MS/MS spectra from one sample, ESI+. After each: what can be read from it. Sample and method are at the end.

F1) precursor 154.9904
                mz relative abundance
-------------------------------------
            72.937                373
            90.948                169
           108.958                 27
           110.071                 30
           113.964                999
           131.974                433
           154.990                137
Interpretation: Likely inorganic or metal-containing ion. (p = 0.80). Observed at 1.9 min.

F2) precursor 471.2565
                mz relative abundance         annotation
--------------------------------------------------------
            70.065                999           C4H8N+
            72.081                168          C4H10N+
            84.045                 48          C4H6NO+
            84.081                106          C5H10N+
            86.096                230          C5H12N+
           101.071                151         C4H9N2O+
           110.071                267          C5H8N3+
           127.086                188        C6H11N2O+
           129.066                 60        C5H9N2O2+
           129.102                128        C6H13N2O+
           130.050                 85         C5H8NO3+
           131.118                 29
           143.118                 44        C7H15N2O+
           147.076                653       C5H11N2O3+
           155.081                271       C7H11N2O2+
           169.133                890        C9H17N2O+
           171.113                 52       C8H15N2O2+
           187.071                 77       C7H11N2O4+
           187.107                 82       C8H15N2O3+
           195.087                 45
           197.128                448      C10H17N2O2+
           200.139                 50       C9H18N3O2+
           204.098                260       C7H14N3O4+
           213.087                 47       C9H13N2O4+
           215.139                 30
           226.119                 78      C10H16N3O3+
           226.154                 49      C11H20N3O2+
           227.102                126      C10H15N2O4+
           228.135                 51
           230.113                335       C9H16N3O4+
           239.114                 54      C10H15N4O3+
           244.129                765      C10H18N3O4+
           244.166                 55      C11H22N3O3+
           268.165                168      C13H22N3O3+
           275.135                 80      C10H19N4O5+
           301.150                209      C12H21N4O5+
Interpretation: Best ion formula, uncertain: C20H35N6O7+. This ion alone may not settle the call. (p = 0.77). Observed at 1.9 min.

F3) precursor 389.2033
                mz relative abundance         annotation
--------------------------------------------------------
            69.070                 21
            70.065                 53           C4H8N+
            72.081                114          C4H10N+
            84.044                 76          C4H6NO+
            84.081                 98          C5H10N+
            86.096                999          C5H12N+
            87.100                 23
           101.071                 57         C4H9N2O+
           102.055                 26
           129.066                 28
           129.102                138        C6H13N2O+
           130.050                116         C5H8NO3+
           131.118                224        C6H15N2O+
           143.118                 23
           147.076                165       C5H11N2O3+
           157.134                 30
           187.072                 41       C7H11N2O4+
           196.145                 21
           197.128                 49      C10H17N2O2+
           200.103                 24
           204.098                 32
           208.097                 47       C11H14NO3+
           214.155                 25
           215.139                 53      C10H19N2O3+
           225.123                 67      C11H17N2O3+
           239.150                 42      C11H19N4O2+
           241.082                 68      C10H13N2O5+
           242.150                 74      C11H20N3O3+
           253.166                 83      C12H21N4O2+
           258.108                229      C10H16N3O5+
           259.092                136      C10H15N2O6+
           259.138                 24
           270.192                 42
           274.186                 32
           276.119                 37
           288.203                152
Interpretation: [M+H]+ of C16H28N4O7; a weak lead is Leu-Gln-Glu, CC(C)CC(N)C(=O)NC(CCC(N)=O)C(=O)NC(CCC(=O)O)C(=O)O or something close to it. (p = 0.51). Observed at 1.9 min.
Chance of each structure for C16H28N4O7 [M+H]+: Ile-Gln-Glu, CCC(C)C(N)C(=O)NC(CCC(N)=O)C(=O)NC(CCC(=O)O)C(=O)O (17%) | Leu-Gln-Glu, CC(C)CC(N)C(=O)NC(CCC(N)=O)C(=O)NC(CCC(=O)O)C(=O)O (11%) | other (72%)

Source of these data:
Study organism: Mammalia
MS platform: Q Exactive
Method: LC-MS/MS, Q Exactive, DDA
Material: in vitro digested food
Extract: 50% methanol
Dataset: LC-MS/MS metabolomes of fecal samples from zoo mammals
